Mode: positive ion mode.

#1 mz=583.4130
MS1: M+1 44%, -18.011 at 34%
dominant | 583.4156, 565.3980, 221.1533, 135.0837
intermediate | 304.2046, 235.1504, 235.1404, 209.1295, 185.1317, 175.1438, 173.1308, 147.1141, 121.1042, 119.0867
Ion formula probably C40H55O3+. This scan alone may not settle the call. (p = 0.84). Elutes at 2.6 min. CE 20.
Structure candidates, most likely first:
violaxanthin, CC(C=CC=C(C)C=CC12OC1(C)CC(O)CC2(C)C)=CC=CC=C(C)C=CC=C(C)C=CC12OC1(C)CC(O)CC2(C)C as [M+H-H2O]+ (0.08)
Adonixanthin, CC(C=CC=C(C)C=CC1=C(C)CC(O)CC1(C)C)=CC=CC=C(C)C=CC=C(C)C=CC1=C(C)C(=O)C(O)CC1(C)C as [M+H]+ (0.05)
not listed (0.87)

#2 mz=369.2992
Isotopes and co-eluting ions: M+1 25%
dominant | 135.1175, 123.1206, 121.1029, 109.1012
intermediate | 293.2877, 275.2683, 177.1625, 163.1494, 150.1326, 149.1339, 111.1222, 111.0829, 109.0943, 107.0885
Ion formula probably C22H41O4+. (p = 0.58). Elutes at 2.6 min. CE 20.

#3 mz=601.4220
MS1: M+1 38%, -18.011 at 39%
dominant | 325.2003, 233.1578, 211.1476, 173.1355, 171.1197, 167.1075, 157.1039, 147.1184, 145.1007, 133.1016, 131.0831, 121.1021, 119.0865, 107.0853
Fragment formulas: 133.1016 C10H13+, 121.1021 C9H13+, 119.0865 C9H11+, 107.0853 C8H11+. Ion formula probably C40H57O4+. Class: Prenol lipids. (p = 0.88). Elutes at 2.5 min. CE 20.
Structure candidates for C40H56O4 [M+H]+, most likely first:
Nostoxanthin, CC(C=CC=C(C)C=CC1=C(C)CC(O)C(O)C1(C)C)=CC=CC=C(C)C=CC=C(C)C=CC1=C(C)CC(O)C(O)C1(C)C (0.10)
9'-cis-neoxanthin, CC(C=C=C1C(C)(C)CC(O)CC1(C)O)=CC=CC(C)=CC=CC=C(C)C=CC=C(C)C=CC12OC1(C)CC(O)CC2(C)C (0.04)
not listed (0.86)

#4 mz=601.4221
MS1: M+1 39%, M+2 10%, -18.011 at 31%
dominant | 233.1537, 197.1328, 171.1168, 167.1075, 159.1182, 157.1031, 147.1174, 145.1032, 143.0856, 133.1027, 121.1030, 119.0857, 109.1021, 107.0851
Fragment formulas: 233.1537 C15H21O2+, 171.1168 C13H15+, 167.1075 C10H15O2+, 133.1027 C10H13+, 121.1030 C9H13+, 119.0857 C9H11+. Ion formula probably C40H57O4+. (p = 0.88). Elutes at 2.6 min. CE 20.

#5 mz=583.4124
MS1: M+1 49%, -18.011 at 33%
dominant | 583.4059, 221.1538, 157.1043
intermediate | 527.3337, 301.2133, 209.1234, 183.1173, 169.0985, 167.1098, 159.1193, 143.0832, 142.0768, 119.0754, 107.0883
Unassigned. Elutes at 2.5 min. CE 20.

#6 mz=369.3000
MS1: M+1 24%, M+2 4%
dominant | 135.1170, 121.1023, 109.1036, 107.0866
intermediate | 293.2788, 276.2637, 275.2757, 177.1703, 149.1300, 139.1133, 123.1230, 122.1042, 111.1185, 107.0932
Fragments: 135.1170 C10H15+, 121.1023 C9H13+, 107.0866 C8H11+. Ion formula probably C22H41O4+. (p = 0.63). Elutes at 2.6 min. CE 20.

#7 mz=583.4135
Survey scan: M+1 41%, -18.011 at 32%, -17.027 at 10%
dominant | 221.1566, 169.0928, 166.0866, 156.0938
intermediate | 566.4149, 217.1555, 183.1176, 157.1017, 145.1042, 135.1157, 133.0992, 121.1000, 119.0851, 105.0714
Fragments: 183.1176 C14H15+, 157.1017 C12H13+, 135.1157 C10H15+, 121.1000 C9H13+, 119.0851 C9H11+, 105.0714 C8H9+. Ion formula probably C40H55O3+. Elutes at 2.5 min. CE 20.

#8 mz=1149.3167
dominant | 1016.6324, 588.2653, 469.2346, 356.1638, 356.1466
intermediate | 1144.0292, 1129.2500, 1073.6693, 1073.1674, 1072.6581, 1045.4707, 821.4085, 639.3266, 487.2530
Reads as multiply charged ion. Another ion of the same compound would help confirm this. (p = 0.90) The spectrum may be mixed. Elutes at 2.5 min. CE 20.

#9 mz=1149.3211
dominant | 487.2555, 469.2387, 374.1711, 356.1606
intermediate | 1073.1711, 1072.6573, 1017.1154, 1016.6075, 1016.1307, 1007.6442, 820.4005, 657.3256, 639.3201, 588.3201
Reads as multiply charged ion. Another ion of the same compound would help confirm this. (p = 0.90) The spectrum may be mixed. Elutes at 2.5 min. CE 20.

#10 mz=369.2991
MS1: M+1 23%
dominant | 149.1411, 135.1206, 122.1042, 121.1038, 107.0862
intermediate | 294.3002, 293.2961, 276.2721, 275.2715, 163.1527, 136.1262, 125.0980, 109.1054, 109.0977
Ion formula probably C22H41O4+. This scan alone may not settle the call. Much of the strong signal is not assigned to this ion. Elutes at 2.6 min. CE 20.

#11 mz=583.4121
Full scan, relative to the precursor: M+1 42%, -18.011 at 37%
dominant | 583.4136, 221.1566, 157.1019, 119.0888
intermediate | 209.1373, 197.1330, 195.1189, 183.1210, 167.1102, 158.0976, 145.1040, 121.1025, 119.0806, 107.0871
Ion formula probably C40H55O3+. Much of the strong signal is not assigned to this ion. Elutes at 2.5 min. CE 20.

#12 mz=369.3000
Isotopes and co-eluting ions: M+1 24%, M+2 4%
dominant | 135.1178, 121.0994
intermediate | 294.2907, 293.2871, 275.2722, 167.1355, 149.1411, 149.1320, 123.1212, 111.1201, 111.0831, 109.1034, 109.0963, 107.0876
Fragments: 275.2722 C20H35+, 149.1320 C11H17+, 135.1178 C10H15+, 121.0994 C9H13+. Ion formula probably C22H41O4+. (p = 0.58). Elutes at 2.6 min. CE 20.

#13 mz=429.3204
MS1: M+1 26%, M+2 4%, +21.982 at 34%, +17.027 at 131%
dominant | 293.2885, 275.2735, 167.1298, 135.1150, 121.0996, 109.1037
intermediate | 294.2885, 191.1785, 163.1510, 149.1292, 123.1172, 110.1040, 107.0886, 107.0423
Fragments: 275.2735 C20H35+, 135.1150 C10H15+, 123.1172 C9H15+, 121.0996 C9H13+. Ion formula probably C24H45O6+. Elutes at 2.6 min. CE 20.

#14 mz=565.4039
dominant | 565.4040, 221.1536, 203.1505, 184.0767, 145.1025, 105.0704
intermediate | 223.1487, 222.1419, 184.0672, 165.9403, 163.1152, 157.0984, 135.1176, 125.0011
Low-mass fragments fit 135.1176 C10H15+, 105.0704 C8H9+. Elutes at 2.5 min. CE 20.

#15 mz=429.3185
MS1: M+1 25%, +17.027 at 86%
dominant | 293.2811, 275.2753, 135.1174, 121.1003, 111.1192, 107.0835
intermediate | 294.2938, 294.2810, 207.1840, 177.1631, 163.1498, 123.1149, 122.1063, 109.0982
Ion formula probably C27H42NO3+. The selected precursor is its M+1 isotope peak. (p = 0.58). Elutes at 2.6 min. CE 20.

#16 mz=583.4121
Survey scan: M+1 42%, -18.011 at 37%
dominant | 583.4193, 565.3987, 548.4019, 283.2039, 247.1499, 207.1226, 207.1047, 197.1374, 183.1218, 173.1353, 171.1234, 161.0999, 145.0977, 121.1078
Neutral losses: H2O to 565.3987. Ion formula probably C40H55O3+. This scan alone may not settle the call. Much of the strong signal is not assigned to this ion. Elutes at 2.5 min. CE 20.

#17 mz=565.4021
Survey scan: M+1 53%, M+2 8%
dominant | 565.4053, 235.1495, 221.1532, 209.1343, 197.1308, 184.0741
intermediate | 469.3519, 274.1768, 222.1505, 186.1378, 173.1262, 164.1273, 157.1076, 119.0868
Low-mass fragments fit 164.1273 C7H18NO3+. Elutes at 2.6 min. CE 20.

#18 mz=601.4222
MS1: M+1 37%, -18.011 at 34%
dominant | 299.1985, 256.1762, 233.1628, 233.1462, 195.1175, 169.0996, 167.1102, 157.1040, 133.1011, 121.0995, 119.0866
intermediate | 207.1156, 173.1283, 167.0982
Assigned ions: 121.0995 C9H13+, 119.0866 C9H11+. Ion formula probably C40H57O4+. Much of the strong signal is not assigned to this ion. Elutes at 2.6 min. CE 20.

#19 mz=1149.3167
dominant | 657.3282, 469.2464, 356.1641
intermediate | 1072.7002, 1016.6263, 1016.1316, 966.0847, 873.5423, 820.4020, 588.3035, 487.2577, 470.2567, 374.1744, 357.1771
Reads as multiply charged ion. Another ion of the same compound would help confirm this. (p = 0.90) The spectrum may be mixed. Elutes at 2.5 min. CE 20.

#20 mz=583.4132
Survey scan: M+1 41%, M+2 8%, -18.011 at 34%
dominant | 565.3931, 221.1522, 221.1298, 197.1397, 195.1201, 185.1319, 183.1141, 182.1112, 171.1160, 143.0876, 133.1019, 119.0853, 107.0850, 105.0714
Assigned ions: 133.1019 C10H13+, 107.0850 C8H11+, 105.0714 C8H9+. Ion formula probably C40H55O3+. Elutes at 2.6 min. CE 20.

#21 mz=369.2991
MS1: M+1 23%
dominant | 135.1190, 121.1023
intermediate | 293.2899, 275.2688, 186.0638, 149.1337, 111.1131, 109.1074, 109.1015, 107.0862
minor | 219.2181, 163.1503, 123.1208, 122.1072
Fragment formulas: 121.1023 C9H13+, 109.1015 C8H13+. Ion formula probably C22H41O4+. (p = 0.90). Elutes at 2.6 min. CE 20.

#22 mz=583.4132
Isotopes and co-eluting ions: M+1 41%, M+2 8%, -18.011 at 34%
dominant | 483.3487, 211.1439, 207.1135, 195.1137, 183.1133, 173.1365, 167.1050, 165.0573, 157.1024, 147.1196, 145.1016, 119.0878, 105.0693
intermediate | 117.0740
Ion formula probably C40H55O3+. Much of the strong signal is not assigned to this ion. Elutes at 2.6 min. CE 20.

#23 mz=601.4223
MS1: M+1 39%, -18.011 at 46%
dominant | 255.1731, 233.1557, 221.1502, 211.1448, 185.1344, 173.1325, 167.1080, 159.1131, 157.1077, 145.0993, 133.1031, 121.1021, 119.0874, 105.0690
Assigned ions: 255.1731 C18H23O+, 167.1080 C10H15O2+, 121.1021 C9H13+, 119.0874 C9H11+. Ion formula probably C40H57O4+. Much of the strong signal is not assigned to this ion. Elutes at 2.5 min. CE 20.

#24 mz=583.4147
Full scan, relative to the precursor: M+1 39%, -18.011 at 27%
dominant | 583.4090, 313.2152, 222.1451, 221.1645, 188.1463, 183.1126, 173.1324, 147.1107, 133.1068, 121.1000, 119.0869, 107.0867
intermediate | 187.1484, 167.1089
Ion formula probably C40H55O3+. This scan alone may not settle the call. Much of the strong signal is not assigned to this ion. Elutes at 2.6 min. CE 20.

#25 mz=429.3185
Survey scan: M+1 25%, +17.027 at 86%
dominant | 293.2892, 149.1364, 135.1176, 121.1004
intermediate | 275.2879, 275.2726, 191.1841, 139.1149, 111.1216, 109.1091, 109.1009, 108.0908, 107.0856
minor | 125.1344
Ion formula probably C27H42NO3+. The selected precursor is its M+1 isotope peak. Elutes at 2.6 min. CE 20.

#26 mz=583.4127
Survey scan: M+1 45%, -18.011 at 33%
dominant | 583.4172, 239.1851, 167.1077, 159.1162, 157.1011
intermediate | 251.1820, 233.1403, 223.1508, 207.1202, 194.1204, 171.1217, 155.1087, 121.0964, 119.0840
Ion formula probably C40H55O3+. This scan alone may not settle the call. Elutes at 2.5 min. CE 20.

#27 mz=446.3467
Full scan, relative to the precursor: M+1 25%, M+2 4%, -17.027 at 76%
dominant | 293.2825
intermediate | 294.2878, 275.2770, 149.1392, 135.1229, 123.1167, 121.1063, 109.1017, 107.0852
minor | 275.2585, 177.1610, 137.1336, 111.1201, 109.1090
Main product ions: 293.2825 C20H37O+, 123.1167 C9H15+, 107.0852 C8H11+. Ion formula probably C24H48NO6+. (p = 0.68). Elutes at 2.6 min. CE 20.
Structure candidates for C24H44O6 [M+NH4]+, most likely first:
Sorbitan monooleate, CCCCCCCCC=CCCCCCCCC(=O)OCC(O)C1OCC(O)C1O (0.10)
not listed (0.90)

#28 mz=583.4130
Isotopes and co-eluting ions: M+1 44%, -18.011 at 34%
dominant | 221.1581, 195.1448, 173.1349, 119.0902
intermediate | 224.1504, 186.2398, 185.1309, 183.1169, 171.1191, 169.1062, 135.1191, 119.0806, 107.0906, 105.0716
Peaks explained: 185.1309 C14H17+, 183.1169 C14H15+. Ion formula probably C40H55O3+. Much of the strong signal is not assigned to this ion. Elutes at 2.6 min. CE 20.

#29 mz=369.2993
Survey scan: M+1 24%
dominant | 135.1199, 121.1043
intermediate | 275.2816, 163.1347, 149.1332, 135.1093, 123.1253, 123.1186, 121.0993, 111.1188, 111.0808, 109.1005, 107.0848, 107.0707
Ion formula probably C22H41O4+. This scan alone may not settle the call. Much of the strong signal is not assigned to this ion. Elutes at 2.6 min. CE 20.

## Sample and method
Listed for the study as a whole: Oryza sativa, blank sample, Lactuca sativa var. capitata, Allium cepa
Acquired on: Waters Xevo G2 Q-Tof
Sample: growth med: soil (promix and vermiculite); tissue: leaf, stem; organism: Cichorium endivia
Dataset: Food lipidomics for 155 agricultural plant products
